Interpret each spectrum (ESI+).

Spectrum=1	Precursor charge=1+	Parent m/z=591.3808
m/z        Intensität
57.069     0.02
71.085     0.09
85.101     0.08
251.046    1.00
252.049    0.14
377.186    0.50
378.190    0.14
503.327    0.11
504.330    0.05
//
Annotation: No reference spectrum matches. No formula scored well. Low-mass fragments fit 85.101 C6H13+, 71.085 C5H11+. tR 11.4 min.

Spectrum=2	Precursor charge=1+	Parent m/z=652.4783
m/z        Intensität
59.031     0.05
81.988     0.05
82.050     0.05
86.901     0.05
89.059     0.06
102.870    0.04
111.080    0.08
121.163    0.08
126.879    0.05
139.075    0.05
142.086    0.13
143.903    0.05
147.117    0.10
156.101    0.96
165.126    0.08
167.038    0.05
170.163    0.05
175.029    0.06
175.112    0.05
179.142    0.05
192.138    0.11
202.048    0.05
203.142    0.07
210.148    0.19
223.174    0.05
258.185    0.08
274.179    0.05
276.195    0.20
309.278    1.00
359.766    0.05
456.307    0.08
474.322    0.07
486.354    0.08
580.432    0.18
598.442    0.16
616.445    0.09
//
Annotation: Ion formula probably C37H66NO8+. Confidence 0.77. tR 10.8 min.
Peak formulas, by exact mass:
- 111.080 C7H11O+
- 139.075 C8H11O2+
- 142.086 C7H12NO2+
- 147.117 C11H15+
- 156.101 C8H14NO2+
- 175.112 C12H15O+
- 179.142 C12H19O+
- 192.138 C12H18NO+
- 203.142 C14H19O+
- 210.148 C12H20NO2+
- 258.185 C17H24NO+
- 274.179 C17H24NO2+
- 276.195 C17H26NO2+
- 309.278 C20H37O2+
- 580.432 C34H60O7+•
- 598.442 C34H62O8+•

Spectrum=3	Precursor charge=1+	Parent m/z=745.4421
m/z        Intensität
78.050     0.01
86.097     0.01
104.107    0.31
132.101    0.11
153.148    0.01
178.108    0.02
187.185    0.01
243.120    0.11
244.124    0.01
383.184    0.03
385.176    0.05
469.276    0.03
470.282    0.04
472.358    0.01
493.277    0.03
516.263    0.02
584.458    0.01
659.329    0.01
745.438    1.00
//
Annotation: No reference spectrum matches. No formula scored well. Low-mass fragments fit 132.101 C6H14NO2+, 104.107 C5H14NO+. Often a marker: 104.107 (choline); isomers are possible. tR 11.4 min.

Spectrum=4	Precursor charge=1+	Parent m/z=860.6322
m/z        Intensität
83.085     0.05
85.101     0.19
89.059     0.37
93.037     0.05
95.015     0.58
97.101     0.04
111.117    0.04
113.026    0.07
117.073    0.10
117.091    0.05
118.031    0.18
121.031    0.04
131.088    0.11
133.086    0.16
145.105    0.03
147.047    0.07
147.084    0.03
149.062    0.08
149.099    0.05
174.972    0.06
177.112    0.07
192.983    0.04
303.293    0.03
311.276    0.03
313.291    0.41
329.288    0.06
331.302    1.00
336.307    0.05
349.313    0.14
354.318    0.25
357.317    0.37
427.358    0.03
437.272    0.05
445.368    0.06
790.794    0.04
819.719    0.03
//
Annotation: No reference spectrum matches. No formula scored well. Low-mass fragments fit 133.086 C6H13O3+, 117.091 C6H13O2+, 89.059 C4H9O2+, 85.101 C6H13+, 83.085 C6H11+. Often a marker: 133.086 (polyethylene glycol unit), 89.059 (polyethylene glycol unit); isomers are possible. tR 11.0 min.

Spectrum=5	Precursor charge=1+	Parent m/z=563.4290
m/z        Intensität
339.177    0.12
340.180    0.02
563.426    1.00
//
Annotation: Ion formula probably C32H60NaO6+. Confidence 0.80. tR 12.5 min.
Peak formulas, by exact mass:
- 339.177 C16H28NaO6+
- 563.426 C32H60NaO6+ precursor

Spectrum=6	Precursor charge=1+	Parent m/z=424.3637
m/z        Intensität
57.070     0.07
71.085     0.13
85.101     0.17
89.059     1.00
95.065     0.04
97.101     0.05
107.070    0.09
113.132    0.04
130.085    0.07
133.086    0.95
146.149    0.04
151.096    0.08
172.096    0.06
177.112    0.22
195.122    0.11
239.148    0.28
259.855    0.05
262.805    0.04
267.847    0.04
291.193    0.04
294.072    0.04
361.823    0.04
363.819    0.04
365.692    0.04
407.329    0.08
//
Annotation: [M+NH4]+ of C22H46O6; probably Laureth-5, CCCCCCCCCCCCOCCOCCOCCOCCOCCO or a near isomer. Confidence 0.79. tR 10.9 min.
Peak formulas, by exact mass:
- 57.070 C4H9+
- 71.085 C5H11+
- 85.101 C6H13+
- 97.101 C7H13+
- 107.070 C4H11O3+
- 113.132 C8H17+
- 151.096 C6H15O4+
- 172.096 C8H14NO3+
- 195.122 C8H19O5+
- 239.148 C10H23O6+ (loss of C12H27N)
Ranked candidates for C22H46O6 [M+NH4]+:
- Laureth-5, CCCCCCCCCCCCOCCOCCOCCOCCOCCO 0.79
- not listed 0.21

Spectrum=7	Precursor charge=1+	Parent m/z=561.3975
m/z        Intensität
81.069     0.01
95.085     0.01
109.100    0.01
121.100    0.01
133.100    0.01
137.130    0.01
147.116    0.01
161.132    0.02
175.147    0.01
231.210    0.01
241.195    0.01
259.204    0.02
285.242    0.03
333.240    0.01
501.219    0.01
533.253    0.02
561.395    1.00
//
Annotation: [M+Na]+ of C28H58O9; a weak lead is Octaethylene glycol monododecyl ether, CCCCCCCCCCCCOCCOCCOCCOCCOCCOCCOCCOCCO or something close to it. This ion alone may not settle the call. Confidence 0.53. tR 11.1 min.
Peak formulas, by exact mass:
- 81.069 C6H9+
- 95.085 C7H11+
- 109.100 C8H13+
- 121.100 C9H13+
- 133.100 C10H13+
- 147.116 C11H15+
- 161.132 C12H17+
- 175.147 C13H19+
- 231.210 C17H27+
- 241.195 C18H25+
- 259.204 C18H27O+
- 285.242 C17H33O3+
- 561.395 C28H58NaO9+ precursor

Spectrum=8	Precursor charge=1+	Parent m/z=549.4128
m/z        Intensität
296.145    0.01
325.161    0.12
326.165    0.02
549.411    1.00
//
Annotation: Ion formula probably C31H58NaO6+. This scan alone may not settle the call. Confidence 0.82. tR 11.7 min.
Peak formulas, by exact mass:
- 325.161 C15H26NaO6+
- 549.411 C31H58NaO6+ precursor

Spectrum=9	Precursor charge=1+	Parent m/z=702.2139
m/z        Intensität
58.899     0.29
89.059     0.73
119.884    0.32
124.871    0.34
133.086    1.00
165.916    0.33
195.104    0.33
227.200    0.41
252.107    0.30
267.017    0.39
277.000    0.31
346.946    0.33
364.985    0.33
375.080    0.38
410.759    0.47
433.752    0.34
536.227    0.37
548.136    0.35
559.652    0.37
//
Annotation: Reads as siloxane background ion. This scan alone may not settle the call. Confidence 0.93. tR 11.3 min.

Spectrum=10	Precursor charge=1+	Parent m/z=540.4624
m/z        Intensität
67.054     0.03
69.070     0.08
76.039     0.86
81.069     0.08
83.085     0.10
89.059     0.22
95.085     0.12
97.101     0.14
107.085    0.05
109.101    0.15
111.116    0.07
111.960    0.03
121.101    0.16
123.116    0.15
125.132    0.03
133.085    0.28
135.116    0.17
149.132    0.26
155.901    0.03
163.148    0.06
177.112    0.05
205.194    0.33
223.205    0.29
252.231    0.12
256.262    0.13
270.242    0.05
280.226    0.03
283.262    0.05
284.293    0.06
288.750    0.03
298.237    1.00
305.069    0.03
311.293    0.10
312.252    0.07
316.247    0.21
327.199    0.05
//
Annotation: [M+H]+ of C32H61NO5; a weak lead is CC(C)CCCCCCCCCCCC(=O)OC(CCCCCCCCCC(C)C)CC(=O)NCC(=O)O or something close to it. Class: Carboxylic acids and derivatives. Confidence 0.52. tR 12.5 min.
Peak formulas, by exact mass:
- 69.070 C5H9+
- 76.039 C2H6NO2+
- 81.069 C6H9+
- 83.085 C6H11+
- 95.085 C7H11+
- 97.101 C7H13+
- 107.085 C8H11+
- 109.101 C8H13+
- 111.116 C8H15+
- 121.101 C9H13+
- 123.116 C9H15+
- 135.116 C10H15+
- 149.132 C11H17+
- 163.148 C12H19+
- 205.194 C15H25+
- 223.205 C15H27O+
- 252.231 C16H30NO+
- 256.262 C16H34NO+
- 270.242 C16H32NO2+
- 283.262 C18H35O2+
- 284.293 C18H38NO+
- 298.237 C17H32NO3+
- 311.293 C20H39O2+
- 312.252 C18H34NO3+
- 316.247 C17H34NO4+
Ranked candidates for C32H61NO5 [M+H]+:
- CC(C)CCCCCCCCCCCC(=O)OC(CCCCCCCCCC(C)C)CC(=O)NCC(=O)O 0.34
- 2-(8-pentadecanoyloxypentadecanoylamino)acetic acid, CCCCCCCCCCCCCCC(=O)OC(CCCCCCC)CCCCCCC(=O)NCC(=O)O 0.12
- not listed 0.54

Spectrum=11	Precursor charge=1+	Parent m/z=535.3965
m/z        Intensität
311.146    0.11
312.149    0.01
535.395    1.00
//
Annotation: Ion formula probably C30H56NaO6+. Confidence 0.68. tR 11.5 min.
Peak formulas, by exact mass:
- 311.146 C14H24NaO6+
- 535.395 C30H56NaO6+ precursor
Ranked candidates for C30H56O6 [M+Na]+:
- tris(2-ethylhexyl) propane-1,2,3-tricarboxylate, CCCCC(CC)COC(=O)CC(CC(=O)OCC(CC)CCCC)C(=O)OCC(CC)CCCC 0.21
- CCCCC(CC)COC(=O)CC(C(=O)OCC(CC)CCCC)C(C(=O)OC)C(CC)CCCC 0.03
- not listed 0.76

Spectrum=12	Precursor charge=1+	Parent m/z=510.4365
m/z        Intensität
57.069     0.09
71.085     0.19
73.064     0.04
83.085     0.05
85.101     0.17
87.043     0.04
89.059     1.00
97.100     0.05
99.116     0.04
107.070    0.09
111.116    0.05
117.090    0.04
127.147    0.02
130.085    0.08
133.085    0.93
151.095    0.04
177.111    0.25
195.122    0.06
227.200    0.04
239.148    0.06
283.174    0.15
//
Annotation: [M+NH4]+ of C27H56O7; a weak lead is CCCCCCCCCCCCCCCOCCOCCOCCOCCOCCOCCO or something close to it. Confidence 0.63. tR 10.9 min.
Peak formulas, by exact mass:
- 57.069 C4H9+
- 71.085 C5H11+
- 73.064 C4H9O+
- 83.085 C6H11+
- 85.101 C6H13+
- 97.100 C7H13+
- 107.070 C4H11O3+
- 111.116 C8H15+
- 195.122 C8H19O5+
- 239.148 C10H23O6+
- 283.174 C12H27O7+
Ranked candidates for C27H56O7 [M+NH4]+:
- CCCCCCCCCCCCCCCOCCOCCOCCOCCOCCOCCO 0.63
- not listed 0.37

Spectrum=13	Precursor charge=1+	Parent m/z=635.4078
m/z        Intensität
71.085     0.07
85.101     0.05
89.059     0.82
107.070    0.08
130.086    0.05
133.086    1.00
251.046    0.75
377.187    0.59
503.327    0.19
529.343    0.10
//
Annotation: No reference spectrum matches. No formula scored well. Low-mass fragments fit 133.086 C6H13O3+, 107.070 C4H11O3+, 89.059 C4H9O2+, 71.085 C5H11+. Often a marker: 133.086 (polyethylene glycol unit), 89.059 (polyethylene glycol unit); isomers are possible. tR 11.4 min.

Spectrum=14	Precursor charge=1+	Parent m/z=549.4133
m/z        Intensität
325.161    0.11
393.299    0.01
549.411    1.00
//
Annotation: Ion formula probably C31H58NaO6+. This scan alone may not settle the call. Confidence 0.82. tR 12.2 min.
Peak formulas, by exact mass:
- 325.161 C15H26NaO6+
- 393.299 C24H41O4+ (loss of C7H17NaO2)
- 549.411 C31H58NaO6+ precursor

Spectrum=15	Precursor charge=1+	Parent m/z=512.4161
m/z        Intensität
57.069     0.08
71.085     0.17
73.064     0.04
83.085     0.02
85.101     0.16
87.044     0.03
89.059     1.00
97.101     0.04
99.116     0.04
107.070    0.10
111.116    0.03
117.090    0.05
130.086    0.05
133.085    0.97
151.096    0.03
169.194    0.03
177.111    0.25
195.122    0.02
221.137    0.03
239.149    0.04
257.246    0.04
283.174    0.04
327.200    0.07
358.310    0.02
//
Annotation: [M+NH4]+ of C26H54O8; a weak lead is Dodecylheptaglycol, CCCCCCCCCCCCOCCOCCOCCOCCOCCOCCOCCO or something close to it. Confidence 0.69. tR 11.1 min.
Peak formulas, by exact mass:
- 57.069 C4H9+
- 71.085 C5H11+
- 73.064 C4H9O+
- 85.101 C6H13+
- 89.059 C4H9O2+
- 97.101 C7H13+
- 107.070 C4H11O3+
- 117.090 C6H13O2+
- 133.085 C6H13O3+
- 177.111 C8H17O4+
- 283.174 C12H27O7+
- 327.200 C14H31O8+ (loss of C12H27N)
Ranked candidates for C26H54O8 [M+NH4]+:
- Dodecylheptaglycol, CCCCCCCCCCCCOCCOCCOCCOCCOCCOCCOCCO 0.69
- not listed 0.31

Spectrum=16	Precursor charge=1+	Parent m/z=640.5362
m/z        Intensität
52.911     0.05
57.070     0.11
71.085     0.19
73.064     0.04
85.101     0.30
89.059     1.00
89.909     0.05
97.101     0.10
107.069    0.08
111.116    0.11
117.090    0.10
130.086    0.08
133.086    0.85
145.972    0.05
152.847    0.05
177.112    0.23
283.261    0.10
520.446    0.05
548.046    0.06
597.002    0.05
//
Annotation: [M+NH4]+ of C34H70O9; a weak lead is CCCCCCCCCCCCCCCCCCOCCOCCOCCOCCOCCOCCOCCOCCO or something close to it. Confidence 0.59. tR 11.6 min.
Peak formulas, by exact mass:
- 57.070 C4H9+
- 71.085 C5H11+
- 73.064 C4H9O+
- 85.101 C6H13+
- 97.101 C7H13+
- 107.069 C4H11O3+
- 111.116 C8H15+
- 117.090 C6H13O2+
- 283.261 C18H35O2+
Ranked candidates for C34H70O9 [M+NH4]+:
- CCCCCCCCCCCCCCCCCCOCCOCCOCCOCCOCCOCCOCCOCCO 0.59
- not listed 0.41

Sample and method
Source given for the study: environmental samples
MS platform: LTQ Orbitrap Elite
Run details: extract: PPL solid-phase extraction; latitude and longitude as deposited: 32.87 N, 117.26 W; method: LC-MS/MS positive mode, LTQ Orbitrap Elite; setting: surf zone; material: seawater or river water
Project: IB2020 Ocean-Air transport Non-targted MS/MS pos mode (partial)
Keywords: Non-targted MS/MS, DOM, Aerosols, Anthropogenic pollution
